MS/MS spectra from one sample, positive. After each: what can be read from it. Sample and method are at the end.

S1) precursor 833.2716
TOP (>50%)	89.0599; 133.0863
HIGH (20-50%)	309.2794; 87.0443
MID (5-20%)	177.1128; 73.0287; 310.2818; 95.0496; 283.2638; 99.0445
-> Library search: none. Formula: undetermined. Low-mass fragments fit 89.0599 C4H9O2+, 87.0443 C4H7O2+, 73.0287 C3H5O2+. Possible markers: 89.0599 (polyethylene glycol unit). The spectrum may be mixed. Elutes at 2.9 min. CE 27.5.

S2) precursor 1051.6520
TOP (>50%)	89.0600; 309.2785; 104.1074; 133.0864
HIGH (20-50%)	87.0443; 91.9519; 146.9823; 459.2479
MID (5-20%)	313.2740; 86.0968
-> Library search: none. Formula: undetermined. Low-mass fragments fit 104.1074 C5H14NO+, 89.0600 C4H9O2+, 87.0443 C4H7O2+, 86.0968 C5H12N+. Possible markers: 104.1074 (choline), 89.0600 (polyethylene glycol unit). Elutes at 2.9 min. CE 27.5.

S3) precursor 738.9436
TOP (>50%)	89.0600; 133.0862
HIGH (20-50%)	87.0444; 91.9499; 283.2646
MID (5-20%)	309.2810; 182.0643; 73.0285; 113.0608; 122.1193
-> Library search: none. Formula: undetermined. Low-mass fragments fit 113.0608 C6H9O2+, 89.0600 C4H9O2+, 87.0444 C4H7O2+, 73.0285 C3H5O2+. Possible markers: 89.0600 (polyethylene glycol unit). The spectrum may be mixed. Elutes at 2.9 min. CE 27.5.

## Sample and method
Sample origin: Mus musculus
MS platform: Thermo Q Exactive Orbitrap
Sample: material: blood plasma; treatment: dimethyl fumarate; medium: control diet; sample source: Plasma; chromatography: Reversed phase; Thermo Acclaim C30 (150 x 2.1mm,3um); diet: ctrl
Title: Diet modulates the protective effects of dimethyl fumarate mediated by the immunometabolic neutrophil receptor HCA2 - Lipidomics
